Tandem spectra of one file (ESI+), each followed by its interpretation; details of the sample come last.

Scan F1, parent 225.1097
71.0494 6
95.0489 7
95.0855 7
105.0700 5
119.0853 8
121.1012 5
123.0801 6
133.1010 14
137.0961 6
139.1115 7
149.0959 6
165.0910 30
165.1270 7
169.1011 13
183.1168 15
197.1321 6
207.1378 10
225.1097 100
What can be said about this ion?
C10H18NaO4+; most likely C10H18O4 as [M+Na]+. No structure assigned. A better scan would help confirm this. Elutes at 4.1 min.
Assigned peaks: m/z 71.0494 C4H7O+; m/z 95.0489 C6H7O+; m/z 95.0855 C7H11+; m/z 105.0700 C8H9+; m/z 119.0853 C9H11+; m/z 123.0801 C8H11O+; m/z 133.1010 C10H13+ (H5NaO4 lost); m/z 137.0961 C9H13O+ (CH5NaO3 lost); m/z 139.1115 C9H15O+ (CH3NaO3 lost); m/z 149.0959 C10H13O+ (H5NaO3 lost); m/z 165.0910 C10H13O2+ (H5NaO2 lost); m/z 225.1097 C10H18NaO4+ precursor

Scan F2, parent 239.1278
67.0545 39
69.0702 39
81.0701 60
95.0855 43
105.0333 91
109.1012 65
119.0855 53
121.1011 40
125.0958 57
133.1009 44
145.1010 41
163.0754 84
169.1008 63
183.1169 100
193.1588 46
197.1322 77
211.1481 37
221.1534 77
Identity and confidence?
Tentative composition C13H19O4+. Elutes at 4.2 min.
Assigned peaks: m/z 67.0545 C5H7+; m/z 69.0702 C5H9+; m/z 81.0701 C6H9+; m/z 95.0855 C7H11+; m/z 105.0333 C7H5O+; m/z 109.1012 C8H13+; m/z 119.0855 C9H11+; m/z 125.0958 C8H13O+; m/z 133.1009 C10H13+; m/z 145.1010 C11H13+ (C2H6O4 lost); m/z 163.0754 C10H11O2+ (C3H8O2 lost)

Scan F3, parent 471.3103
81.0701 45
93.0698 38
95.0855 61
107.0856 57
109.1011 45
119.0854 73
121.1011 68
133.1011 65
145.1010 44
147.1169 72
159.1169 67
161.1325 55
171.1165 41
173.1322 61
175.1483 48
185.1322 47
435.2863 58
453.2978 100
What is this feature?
Small ions: 173.1322 C13H17+, 171.1165 C13H15+, 161.1325 C12H17+, 159.1169 C12H15+, 147.1169 C11H15+, 145.1010 C11H13+, 133.1011 C10H13+, 119.0854 C9H11+, 109.1011 C8H13+, 107.0856 C8H11+, 95.0855 C7H11+, 93.0698 C7H9+, 81.0701 C6H9+. No confident formula. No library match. Elutes at 4.2 min.

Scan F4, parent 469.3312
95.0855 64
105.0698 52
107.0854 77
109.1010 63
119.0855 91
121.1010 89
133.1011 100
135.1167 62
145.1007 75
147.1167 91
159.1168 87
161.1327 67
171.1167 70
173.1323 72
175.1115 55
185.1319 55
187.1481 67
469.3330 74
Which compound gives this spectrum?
C30H45O4+; most likely C30H44O4 as [M+H]+. No structure assigned. Likely class: Prenol lipids. Elutes at 4.2 min.
Chance of each structure for C30H44O4 [M+H]+: CC1(C(=O)O)CCC2(C)CCC3(C)C(=C2C1)CC(=O)C1C2(C)CCC(=O)C(C)(C)C2CCC13C 0.07; CC1(C)CCC23CCC4(C)C(CCC5C6(C)CC(=O)C(=O)C(C)(C)C6CCC54C)C2C1OC3=O 0.03; something else 0.90
Assigned peaks: m/z 95.0855 C7H11+; m/z 105.0698 C8H9+; m/z 107.0854 C8H11+; m/z 109.1010 C8H13+; m/z 119.0855 C9H11+; m/z 133.1011 C10H13+; m/z 135.1167 C10H15+; m/z 145.1007 C11H13+; m/z 147.1167 C11H15+; m/z 159.1168 C12H15+; m/z 161.1327 C12H17+; m/z 171.1167 C13H15+; m/z 173.1323 C13H17+; m/z 175.1115 C12H15O+; m/z 185.1319 C14H17+; m/z 187.1481 C14H19+; m/z 469.3330 C30H45O4+ precursor

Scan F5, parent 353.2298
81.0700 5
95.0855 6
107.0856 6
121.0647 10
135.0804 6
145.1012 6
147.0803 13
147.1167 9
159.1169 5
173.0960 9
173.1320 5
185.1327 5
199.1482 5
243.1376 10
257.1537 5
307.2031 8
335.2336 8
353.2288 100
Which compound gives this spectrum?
Tentative composition C18H34NaO5+. Another ion of the same compound would help confirm this. Elutes at 4.2 min.
Assigned peaks: m/z 81.0700 C6H9+; m/z 95.0855 C7H11+; m/z 107.0856 C8H11+; m/z 121.0647 C8H9O+; m/z 135.0804 C9H11O+; m/z 145.1012 C11H13+; m/z 147.0803 C10H11O+; m/z 147.1167 C11H15+; m/z 159.1169 C12H15+; m/z 173.0960 C12H13O+; m/z 173.1320 C13H17+; m/z 185.1327 C14H17+; m/z 199.1482 C15H19+; m/z 353.2288 C18H34NaO5+ precursor

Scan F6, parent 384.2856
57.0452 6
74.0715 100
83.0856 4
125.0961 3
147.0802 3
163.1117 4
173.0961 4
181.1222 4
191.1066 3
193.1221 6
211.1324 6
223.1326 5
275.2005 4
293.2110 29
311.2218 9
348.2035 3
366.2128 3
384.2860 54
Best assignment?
Tentative composition C20H38N3O4+. Elutes at 4.3 min.
Assigned peaks: m/z 57.0452 C2H5N2+; m/z 83.0856 C6H11+; m/z 163.1117 C11H15O+; m/z 193.1221 C12H17O2+; m/z 211.1324 C12H19O3+; m/z 223.1326 C13H19O3+; m/z 275.2005 C18H27O2+; m/z 293.2110 C18H29O3+ (C2H9N3O lost); m/z 311.2218 C18H31O4+ (C2H7N3 lost); m/z 384.2860 C20H38N3O4+ precursor

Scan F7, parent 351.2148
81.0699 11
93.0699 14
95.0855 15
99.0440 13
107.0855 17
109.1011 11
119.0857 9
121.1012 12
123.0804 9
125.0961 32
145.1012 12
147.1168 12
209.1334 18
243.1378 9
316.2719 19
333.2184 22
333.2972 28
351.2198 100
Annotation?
Small ions: 147.1168 C11H15+, 145.1012 C11H13+, 125.0961 C8H13O+, 123.0804 C8H11O+, 119.0857 C9H11+, 109.1011 C8H13+, 107.0855 C8H11+, 99.0440 C5H7O2+, 95.0855 C7H11+, 93.0699 C7H9+, 81.0699 C6H9+. No confident formula. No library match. Elutes at 4.3 min.

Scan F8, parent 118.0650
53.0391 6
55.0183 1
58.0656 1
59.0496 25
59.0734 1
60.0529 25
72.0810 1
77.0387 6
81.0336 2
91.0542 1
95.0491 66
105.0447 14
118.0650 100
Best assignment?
Composition C8H8N+; not identified further. A better scan would help confirm this. Some main peaks are unassigned, so the spectrum may be mixed. Elutes at 4.4 min.

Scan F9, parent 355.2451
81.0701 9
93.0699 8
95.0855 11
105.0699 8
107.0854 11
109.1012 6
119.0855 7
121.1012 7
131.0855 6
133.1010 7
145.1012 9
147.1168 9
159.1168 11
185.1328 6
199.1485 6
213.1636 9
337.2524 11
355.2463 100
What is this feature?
Tentative composition C20H35O5+. Elutes at 4.4 min.
Assigned peaks: m/z 81.0701 C6H9+; m/z 93.0699 C7H9+; m/z 95.0855 C7H11+; m/z 105.0699 C8H9+; m/z 107.0854 C8H11+; m/z 109.1012 C8H13+; m/z 119.0855 C9H11+; m/z 131.0855 C10H11+; m/z 133.1010 C10H13+; m/z 145.1012 C11H13+; m/z 147.1168 C11H15+; m/z 159.1168 C12H15+; m/z 185.1328 C14H17+; m/z 355.2463 C20H35O5+ precursor

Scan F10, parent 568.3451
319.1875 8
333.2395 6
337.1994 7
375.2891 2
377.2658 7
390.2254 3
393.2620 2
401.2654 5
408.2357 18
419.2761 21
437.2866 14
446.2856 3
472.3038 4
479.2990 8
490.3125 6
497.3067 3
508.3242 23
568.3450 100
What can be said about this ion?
Tentatively Thermolide B, CC(=O)OC(C)CC(O)C(C)C(O)C(C)CC(C)C1OC(=O)C(C)NC(=O)CC(O)CC(O)C(C)CC1C or a related isomer (C28H51NO9, [M+Na]+). Elutes at 4.4 min.
Chance of each structure for C28H51NO9 [M+Na]+: Thermolide A, CC(=O)OC(CC(C)O)C(C)C(O)C(C)CC(C)C1OC(=O)C(C)NC(=O)CC(O)CC(O)C(C)CC1C 0.09; Thermolide B, CC(=O)OC(C)CC(O)C(C)C(O)C(C)CC(C)C1OC(=O)C(C)NC(=O)CC(O)CC(O)C(C)CC1C 0.06; something else 0.85
Assigned peaks: m/z 319.1875 C17H28NaO4+; m/z 333.2395 C19H34NaO3+; m/z 337.1994 C17H30NaO5+; m/z 375.2891 C24H39O3+; m/z 377.2658 C21H38NaO4+; m/z 390.2254 C20H33NNaO5+; m/z 401.2654 C23H38NaO4+; m/z 408.2357 C20H35NNaO6+; m/z 419.2761 C23H40NaO5+; m/z 437.2866 C23H42NaO6+; m/z 490.3125 C26H45NNaO6+ (C2H6O3 lost); m/z 497.3067 C25H46NaO8+ (C3H5NO lost); m/z 508.3242 C26H47NNaO7+ (C2H4O2 lost); m/z 568.3450 C28H51NNaO9+ precursor

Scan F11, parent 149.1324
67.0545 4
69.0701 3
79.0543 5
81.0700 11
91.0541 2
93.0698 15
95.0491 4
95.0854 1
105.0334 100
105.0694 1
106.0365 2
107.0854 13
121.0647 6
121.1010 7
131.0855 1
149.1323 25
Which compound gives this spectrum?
Composition C11H17+; not identified further. Elutes at 4.4 min.

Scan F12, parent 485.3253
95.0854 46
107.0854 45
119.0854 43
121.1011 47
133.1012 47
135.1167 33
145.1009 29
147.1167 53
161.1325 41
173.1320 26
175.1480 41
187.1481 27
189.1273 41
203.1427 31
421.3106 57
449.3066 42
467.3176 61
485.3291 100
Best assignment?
Small ions: 173.1320 C13H17+, 161.1325 C12H17+, 147.1167 C11H15+, 145.1009 C11H13+, 135.1167 C10H15+, 133.1012 C10H13+, 119.0854 C9H11+, 107.0854 C8H11+, 95.0854 C7H11+. No confident formula. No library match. Elutes at 4.5 min.

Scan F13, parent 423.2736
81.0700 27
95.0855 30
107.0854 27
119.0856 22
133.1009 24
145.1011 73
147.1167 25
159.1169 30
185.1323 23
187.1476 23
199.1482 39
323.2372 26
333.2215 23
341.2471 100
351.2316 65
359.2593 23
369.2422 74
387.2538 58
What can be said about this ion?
Neutral losses: 3 H2O to 369.2422. Small ions: 159.1169 C12H15+, 147.1167 C11H15+, 145.1011 C11H13+, 133.1009 C10H13+, 119.0856 C9H11+, 107.0854 C8H11+, 95.0855 C7H11+, 81.0700 C6H9+. No confident formula. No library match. Elutes at 4.5 min.

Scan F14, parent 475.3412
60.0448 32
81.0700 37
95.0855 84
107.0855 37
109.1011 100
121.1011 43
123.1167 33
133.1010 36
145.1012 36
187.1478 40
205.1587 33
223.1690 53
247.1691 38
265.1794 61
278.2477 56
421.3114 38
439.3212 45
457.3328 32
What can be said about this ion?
Tentative composition C29H47O5+. Elutes at 4.5 min.
Chance of each structure: 16-Desacetylfusidic acid, CC(C)=CCCC(C(=O)O)=C1C(O)CC2(C)C1CC(O)C1C3(C)CCC(O)C(C)C3CCC12C as [M+H]+ 0.09; CC1CC2OC3(O)CCC2(OC3(C)C)C1(C)CCC1(C)C(C)CCC2OC(C)(C)C3(O)CCC21O3 as [M+H-H2O]+ 0.06; something else 0.85
Assigned peaks: m/z 81.0700 C6H9+; m/z 95.0855 C7H11+; m/z 107.0855 C8H11+; m/z 109.1011 C8H13+; m/z 123.1167 C9H15+; m/z 133.1010 C10H13+; m/z 145.1012 C11H13+; m/z 187.1478 C14H19+; m/z 205.1587 C14H21O+; m/z 223.1690 C14H23O2+; m/z 247.1691 C16H23O2+; m/z 265.1794 C16H25O3+; m/z 439.3212 C29H43O3+ (2 H2O lost)

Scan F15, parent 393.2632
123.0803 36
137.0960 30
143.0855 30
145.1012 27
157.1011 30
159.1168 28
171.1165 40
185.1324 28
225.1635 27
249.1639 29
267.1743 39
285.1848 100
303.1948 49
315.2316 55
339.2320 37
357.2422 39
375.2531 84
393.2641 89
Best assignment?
Composition C23H37O5+; not identified further. Elutes at 4.5 min.
Assigned peaks: m/z 123.0803 C8H11O+; m/z 137.0960 C9H13O+; m/z 143.0855 C11H11+; m/z 145.1012 C11H13+; m/z 157.1011 C12H13+; m/z 159.1168 C12H15+; m/z 171.1165 C13H15+; m/z 185.1324 C14H17+; m/z 303.1948 C19H27O3+ (C4H10O2 lost); m/z 315.2316 C21H31O2+ (C2H6O3 lost); m/z 339.2320 C23H31O2+ (3 H2O lost); m/z 357.2422 C23H33O3+ (2 H2O lost); m/z 375.2531 C23H35O4+ (H2O lost); m/z 393.2641 C23H37O5+ precursor

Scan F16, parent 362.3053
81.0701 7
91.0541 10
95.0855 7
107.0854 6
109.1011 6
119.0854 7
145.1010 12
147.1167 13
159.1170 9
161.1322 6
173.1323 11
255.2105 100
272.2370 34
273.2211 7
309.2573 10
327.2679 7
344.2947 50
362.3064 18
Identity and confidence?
Tentative composition C23H40NO2+. Likely class: Steroids and steroid derivatives. Elutes at 4.5 min.
Assigned peaks: m/z 81.0701 C6H9+; m/z 91.0541 C7H7+; m/z 95.0855 C7H11+; m/z 107.0854 C8H11+; m/z 109.1011 C8H13+; m/z 119.0854 C9H11+; m/z 145.1010 C11H13+; m/z 147.1167 C11H15+; m/z 159.1170 C12H15+; m/z 161.1322 C12H17+; m/z 173.1323 C13H17+; m/z 272.2370 C19H30N+ (C4H10O2 lost); m/z 273.2211 C19H29O+ (C4H11NO lost); m/z 309.2573 C23H33+ (2 H2O + NH3 lost); m/z 327.2679 C23H35O+ (H2O + NH3 lost); m/z 344.2947 C23H38NO+ (H2O lost); m/z 362.3064 C23H40NO2+ precursor

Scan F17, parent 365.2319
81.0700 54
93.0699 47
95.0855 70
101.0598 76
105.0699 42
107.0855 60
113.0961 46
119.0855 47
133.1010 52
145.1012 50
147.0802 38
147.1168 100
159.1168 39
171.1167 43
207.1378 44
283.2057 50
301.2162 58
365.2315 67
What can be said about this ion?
Tentatively Tetrahydrocortisone, CC12CCC(O)CC1CCC1C2C(=O)CC2(C)C1CCC2(O)C(=O)CO (C21H32O5, [M+H]+). Elutes at 4.5 min.
Chance of each structure for C21H32O5 [M+H]+: Tetrahydrocortisone, CC12CCC(O)CC1CCC1C2C(=O)CC2(C)C1CCC2(O)C(=O)CO 0.65; Tetrahydroaldosterone, CC12CCC(O)CC1CCC1C2C2CC3(C(O)O2)C(C(=O)CO)CCC13 0.14; something else 0.21
Assigned peaks: m/z 81.0700 C6H9+; m/z 93.0699 C7H9+; m/z 95.0855 C7H11+; m/z 101.0598 C5H9O2+; m/z 105.0699 C8H9+; m/z 107.0855 C8H11+; m/z 113.0961 C7H13O+; m/z 119.0855 C9H11+; m/z 133.1010 C10H13+; m/z 145.1012 C11H13+; m/z 147.0802 C10H11O+; m/z 147.1168 C11H15+; m/z 159.1168 C12H15+; m/z 171.1167 C13H15+; m/z 207.1378 C13H19O2+; m/z 283.2057 C20H27O+ (CH6O4 lost); m/z 301.2162 C20H29O2+ (CH2O2 + H2O lost); m/z 365.2315 C21H33O5+ precursor

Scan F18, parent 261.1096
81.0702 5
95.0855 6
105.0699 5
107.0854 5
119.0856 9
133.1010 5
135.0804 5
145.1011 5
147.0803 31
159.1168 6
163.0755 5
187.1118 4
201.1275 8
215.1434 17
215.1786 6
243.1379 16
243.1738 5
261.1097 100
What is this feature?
C13H18NaO4+; most likely C13H18O4 as [M+Na]+. No structure assigned. A better scan would help confirm this. Elutes at 4.5 min.
Assigned peaks: m/z 81.0702 C6H9+; m/z 95.0855 C7H11+; m/z 105.0699 C8H9+; m/z 107.0854 C8H11+; m/z 119.0856 C9H11+; m/z 133.1010 C10H13+; m/z 135.0804 C9H11O+; m/z 145.1011 C11H13+; m/z 147.0803 C10H11O+; m/z 159.1168 C12H15+; m/z 163.0755 C10H11O2+ (C3H7NaO2 lost); m/z 187.1118 C13H15O+ (H3NaO3 lost); m/z 261.1097 C13H18NaO4+ precursor

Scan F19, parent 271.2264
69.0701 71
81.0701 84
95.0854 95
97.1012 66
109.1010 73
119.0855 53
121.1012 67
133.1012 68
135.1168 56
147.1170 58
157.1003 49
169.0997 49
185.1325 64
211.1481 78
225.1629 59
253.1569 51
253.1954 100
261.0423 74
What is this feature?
Tentative composition C16H31O3+. Elutes at 4.6 min.
Assigned peaks: m/z 69.0701 C5H9+; m/z 81.0701 C6H9+; m/z 95.0854 C7H11+; m/z 97.1012 C7H13+; m/z 109.1010 C8H13+; m/z 119.0855 C9H11+; m/z 133.1012 C10H13+; m/z 135.1168 C10H15+; m/z 147.1170 C11H15+

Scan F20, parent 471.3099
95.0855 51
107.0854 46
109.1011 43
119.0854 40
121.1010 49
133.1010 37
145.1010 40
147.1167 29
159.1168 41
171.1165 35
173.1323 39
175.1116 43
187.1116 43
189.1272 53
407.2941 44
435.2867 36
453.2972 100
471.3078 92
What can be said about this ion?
C29H43O5+; most likely C29H42O5 as [M+H]+. No structure assigned. Elutes at 4.6 min.
Chance of each structure for C29H42O5 [M+H]+: Camphoratin G, C=C(CCC(C)C1CCC2C3=C(C(=O)CC21C)C1(C)CCC(=O)C(C)C1CC3O)C(C)C(=O)O 0.27; CC(=CCCC(C)C1CCC2(C)C3CCC45OCC3(C(=O)CC12C)C4CCC(=O)C5C)C(=O)O 0.09; 19alpha-19-Hydroxy-3,11-dioxo-12-ursen-28-oic acid, CC1CCC2(C(=O)O)CCC3C(=CC(=O)C4C3(C)CCC3C(C)(C)C(=O)CCC34C)C2C1(C)O 0.09; something else 0.55
Assigned peaks: m/z 95.0855 C7H11+; m/z 107.0854 C8H11+; m/z 109.1011 C8H13+; m/z 119.0854 C9H11+; m/z 133.1010 C10H13+; m/z 145.1010 C11H13+; m/z 147.1167 C11H15+; m/z 159.1168 C12H15+; m/z 171.1165 C13H15+; m/z 173.1323 C13H17+; m/z 175.1116 C12H15O+; m/z 187.1116 C13H15O+; m/z 189.1272 C13H17O+; m/z 407.2941 C28H39O2+ (CH2O2 + H2O lost); m/z 471.3078 C29H43O5+ precursor

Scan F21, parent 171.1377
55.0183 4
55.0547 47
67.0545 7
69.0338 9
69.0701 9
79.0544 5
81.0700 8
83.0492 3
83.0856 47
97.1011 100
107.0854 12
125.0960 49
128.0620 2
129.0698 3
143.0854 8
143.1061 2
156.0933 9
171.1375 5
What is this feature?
Tentatively the lipid FA 8:1 ethyl ester (C10H18O2, [M+H]+). Elutes at 4.6 min.
Assigned peaks: m/z 55.0547 C4H7+; m/z 67.0545 C5H7+; m/z 69.0338 C4H5O+; m/z 69.0701 C5H9+; m/z 79.0544 C6H7+ (C4H12O2 lost); m/z 81.0700 C6H9+ (C4H10O2 lost); m/z 83.0856 C6H11+ (C4H8O2 lost); m/z 97.1011 C7H13+ (C3H6O2 lost); m/z 107.0854 C8H11+ (C2H8O2 lost); m/z 125.0960 C8H13O+ (C2H6O lost); m/z 171.1375 C10H19O2+ precursor

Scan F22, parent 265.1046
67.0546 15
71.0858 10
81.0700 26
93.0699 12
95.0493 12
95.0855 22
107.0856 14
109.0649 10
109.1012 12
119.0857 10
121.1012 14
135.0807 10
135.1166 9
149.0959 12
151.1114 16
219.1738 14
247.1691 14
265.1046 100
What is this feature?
C12H18NaO5+; most likely C12H18O5 as [M+Na]+. No structure assigned. A better scan would help confirm this. Elutes at 4.7 min.
Assigned peaks: m/z 67.0546 C5H7+; m/z 71.0858 C5H11+; m/z 81.0700 C6H9+; m/z 93.0699 C7H9+; m/z 95.0493 C6H7O+; m/z 95.0855 C7H11+; m/z 107.0856 C8H11+; m/z 109.0649 C7H9O+; m/z 109.1012 C8H13+; m/z 119.0857 C9H11+; m/z 135.0807 C9H11O+; m/z 135.1166 C10H15+; m/z 149.0959 C10H13O+; m/z 151.1114 C10H15O+; m/z 265.1046 C12H18NaO5+ precursor

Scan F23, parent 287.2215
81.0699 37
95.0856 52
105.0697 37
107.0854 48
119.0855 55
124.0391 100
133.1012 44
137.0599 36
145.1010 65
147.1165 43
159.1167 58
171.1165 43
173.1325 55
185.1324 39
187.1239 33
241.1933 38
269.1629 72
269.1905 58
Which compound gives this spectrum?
Tentative composition C16H31O4+. Elutes at 4.7 min.
Assigned peaks: m/z 81.0699 C6H9+; m/z 95.0856 C7H11+; m/z 105.0697 C8H9+; m/z 107.0854 C8H11+; m/z 119.0855 C9H11+; m/z 133.1012 C10H13+; m/z 137.0599 C8H9O2+; m/z 145.1010 C11H13+; m/z 147.1165 C11H15+; m/z 171.1165 C13H15+; m/z 173.1325 C13H17+; m/z 185.1324 C14H17+

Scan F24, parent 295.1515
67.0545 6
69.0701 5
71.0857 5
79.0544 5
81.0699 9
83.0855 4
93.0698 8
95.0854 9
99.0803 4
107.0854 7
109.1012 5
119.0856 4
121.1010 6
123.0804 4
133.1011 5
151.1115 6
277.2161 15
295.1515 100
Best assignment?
Tentative composition C14H24NaO5+. Elutes at 4.7 min.
Assigned peaks: m/z 67.0545 C5H7+; m/z 69.0701 C5H9+; m/z 71.0857 C5H11+; m/z 79.0544 C6H7+; m/z 81.0699 C6H9+; m/z 83.0855 C6H11+; m/z 93.0698 C7H9+; m/z 95.0854 C7H11+; m/z 99.0803 C6H11O+; m/z 107.0854 C8H11+; m/z 109.1012 C8H13+; m/z 119.0856 C9H11+; m/z 123.0804 C8H11O+; m/z 133.1011 C10H13+; m/z 151.1115 C10H15O+; m/z 295.1515 C14H24NaO5+ precursor

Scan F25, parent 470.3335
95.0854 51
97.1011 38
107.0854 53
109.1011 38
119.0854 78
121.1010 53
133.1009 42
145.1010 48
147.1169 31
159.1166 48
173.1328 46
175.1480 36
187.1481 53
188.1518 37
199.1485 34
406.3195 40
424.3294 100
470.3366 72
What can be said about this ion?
C30H45O4+; most likely C30H44O4 as [M+H]+. No structure assigned. What was isolated is the M+1 isotope of that ion. Elutes at 4.8 min.

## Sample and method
Source given for the study: environmental samples
Instrument: Q Exactive
Method: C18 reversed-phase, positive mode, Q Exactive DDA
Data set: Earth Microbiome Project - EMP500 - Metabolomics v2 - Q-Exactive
